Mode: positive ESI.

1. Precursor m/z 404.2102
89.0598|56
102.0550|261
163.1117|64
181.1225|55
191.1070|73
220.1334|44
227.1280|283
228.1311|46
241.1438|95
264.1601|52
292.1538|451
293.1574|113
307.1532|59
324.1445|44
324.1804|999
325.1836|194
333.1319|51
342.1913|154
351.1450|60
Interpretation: Candidate ion formulas, none certain: C19H34NO6S+ (score 0.53, explains 87%). If C19H34NO6S+: assigned ions: 342.1913 C17H28NO6+, 324.1804 C17H26NO5+, 307.1532 C17H23O5+, 292.1538 C16H22NO4+, 264.1601 C15H22NO3+, 241.1438 C13H21O4+, 227.1280 C12H19O4+, 220.1334 C13H18NO2+, 191.1070 C12H15O2+, 181.1225 C11H17O2+, 163.1117 C11H15O+, 102.0550 C4H8NO2+, 89.0598 C4H9O2+. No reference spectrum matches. Retention time: 163 s.

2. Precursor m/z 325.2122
81.0343|12 <C5H5O+>
85.0285|25 <C4H5O2+>
121.0658|12
137.0981|11
145.0301|14
154.1247|17
163.0391|137 <C9H7O3+>
164.0444|16
165.1023|23 <C9H13N2O+>
179.0714|16
179.0836|25
186.1514|16
221.1171|57 <C13H17O3+>
247.1845|12
267.0719|10
275.1753|158 <C16H23N2O2+ loss of CH6O2>
276.1785|33
284.1845|22 <C15H26NO4+ loss of C2H3N>
293.1555|14
293.1855|219 <C16H25N2O3+ loss of CH4O>
294.1896|47
295.2023|9 <C16H27N2O3+ loss of CH2O>
299.0588|15
307.2066|17
308.1894|12
325.2120|999 <C17H29N2O4+ (precursor)>
Interpretation: Best ion formula, uncertain: C17H29N2O4+. (p = 0.63). Retention time: 164 s.

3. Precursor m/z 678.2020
299.0548|170 <C16H11O6+>
327.0499|102 <C17H11O7+>
329.0710|54 <C10H17O12+>
367.0197|73
375.0454|49
385.0231|533 <C11H13O15+>
386.0347|52 <C14H12NO12+>
389.0183|221 <C10H13O16+>
395.0067|114
401.0241|45
402.9838|48
403.0339|999 <C11H15O16+>
404.0366|152
407.0292|79
413.0181|307 <C12H13O16+>
414.0294|65 <C15H12NO13+>
421.0458|125
431.0290|357
432.0423|70 <C15H14NO14+>
469.0441|163
487.0545|579
488.0591|104
496.1268|104
497.1359|53
505.0732|44
532.1577|41
651.1229|87
Interpretation: Likely formula C31H35NO16 ([M+H]+, ion C31H36NO16+). (p = 0.77). Retention time: 164 s.

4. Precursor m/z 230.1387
75.0444|999 <C3H7O2+>
122.0601|72 <C7H8NO+>
124.0758|47 <C7H10NO+>
138.0914|373 <C8H12NO+ loss of C3H8O3>
154.0864|626 <C8H12NO2+ loss of C3H8O2>
155.0917|59
166.0864|262 <C9H12NO2+ loss of C2H8O2>
170.1177|45 <C9H16NO2+ loss of C2H4O2>
183.0891|79
197.1048|107 <C10H15NO3+•>
198.1126|124 <C10H16NO3+ loss of CH4O>
Interpretation: Likely formula C11H19NO4 ([M+H]+, ion C11H20NO4+). (p = 0.72). Retention time: 164 s.

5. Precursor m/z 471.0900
130.0515|18
185.0422|127 <C6H10NaO5+>
308.0287|145 <C15H9NaO6+•>
309.0020|11
309.0361|248 <C15H10NaO6+>
309.2181|29
310.0398|52
311.1508|20
471.0901|999 <C21H20NaO11+ (precursor)>
Interpretation: Likely Kaempferol-3-O-glucoside, O=c1c(OC2OC(CO)C(O)C(O)C2O)c(-c2ccc(O)cc2)oc2cc(O)cc(O)c12 or a close isomer (C21H20O11, [M+Na]+). (p = 0.81). Retention time: 164 s.
Possible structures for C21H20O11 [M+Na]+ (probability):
  Kaempferol-3-O-glucoside, O=c1c(OC2OC(CO)C(O)C(O)C2O)c(-c2ccc(O)cc2)oc2cc(O)cc(O)c12 (0.81)
  kaempferol 3-O-glucofuranoside, O=c1c(OC2OC(C(O)CO)C(O)C2O)c(-c2ccc(O)cc2)oc2cc(O)cc(O)c12 (0.04)
  not listed (0.15)

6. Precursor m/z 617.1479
85.0286|32 <C4H5O2+>
308.0289|32
309.0354|24
321.0369|100 <C16H10NaO6+>
322.0432|35
333.0365|121 <C17H10NaO6+>
334.0391|25
349.0322|122 <C17H10NaO7+>
350.0380|33
351.0475|89 <C17H12NaO7+>
352.0520|22
379.0431|67 <C18H12NaO8+>
381.0580|140 <C18H14NaO8+>
382.0601|32
409.0530|26 <C19H14NaO9+>
435.0686|183 <C21H16NaO9+>
436.0724|50
453.0794|500 <C21H18NaO10+>
454.0823|141
455.0865|23
471.0903|110 <C21H20NaO11+>
472.0926|28
497.1063|39
599.1379|171 <C27H28NaO14+ loss of H2O>
600.1390|54
617.1483|999 <C27H30NaO15+ (precursor)>
Interpretation: Likely 2''-O-rhamnosylisoorietin, CC1OC(OC2C(c3c(O)cc4oc(-c5ccc(O)c(O)c5)cc(=O)c4c3O)OC(CO)C(O)C2O)C(O)C(O)C1O or a close isomer (C27H30O15, [M+Na]+). (p = 0.85). Retention time: 166 s.
Possible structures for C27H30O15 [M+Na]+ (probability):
  2''-O-rhamnosylisoorietin, CC1OC(OC2C(c3c(O)cc4oc(-c5ccc(O)c(O)c5)cc(=O)c4c3O)OC(CO)C(O)C2O)C(O)C(O)C1O (0.33)
  Orientin 2''-O-rhamnoside, CC1OC(OC2C(c3c(O)cc(O)c4c(=O)cc(-c5ccc(O)c(O)c5)oc34)OC(CO)C(O)C2O)C(O)C(O)C1O (0.04)
  not listed (0.63)

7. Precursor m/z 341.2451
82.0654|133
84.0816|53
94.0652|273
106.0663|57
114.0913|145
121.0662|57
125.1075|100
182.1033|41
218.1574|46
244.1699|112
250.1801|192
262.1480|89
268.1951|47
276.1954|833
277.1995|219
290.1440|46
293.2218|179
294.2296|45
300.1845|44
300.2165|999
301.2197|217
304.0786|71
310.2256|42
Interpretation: Low-mass fragments fit 125.1075 C7H13N2+, 94.0652 C6H8N+, 84.0816 C5H10N+, 82.0654 C5H8N+. Candidate ion formulas, none certain: C18H33N2O4+ (score 0.09, explains 69%). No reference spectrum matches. Retention time: 167 s.

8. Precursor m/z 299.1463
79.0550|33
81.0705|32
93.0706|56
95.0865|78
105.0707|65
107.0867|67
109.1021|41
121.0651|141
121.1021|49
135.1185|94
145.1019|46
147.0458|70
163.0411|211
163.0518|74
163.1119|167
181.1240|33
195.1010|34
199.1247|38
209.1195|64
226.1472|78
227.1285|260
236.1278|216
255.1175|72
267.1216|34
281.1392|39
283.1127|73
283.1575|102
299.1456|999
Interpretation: Low-mass fragments fit 145.1019 C11H13+, 121.0651 C8H9O+, 109.1021 C8H13+, 105.0707 C8H9+, 95.0865 C7H11+, 93.0706 C7H9+, 81.0705 C6H9+, 79.0550 C6H7+. Formula: undetermined. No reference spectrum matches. Retention time: 169 s.

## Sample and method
Organism or sample type: Zea mays with Bacillus subtilis
MS platform: Q-Exactive
Study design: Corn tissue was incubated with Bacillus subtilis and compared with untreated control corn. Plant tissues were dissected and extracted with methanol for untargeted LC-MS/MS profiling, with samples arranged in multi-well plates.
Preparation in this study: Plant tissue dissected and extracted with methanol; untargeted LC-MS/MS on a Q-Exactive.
Extract: methanol
Material: corn plant tissue
Treatment: Bacillus subtilis inoculation
Title: Corn-Bacillus Interaction V
Accession: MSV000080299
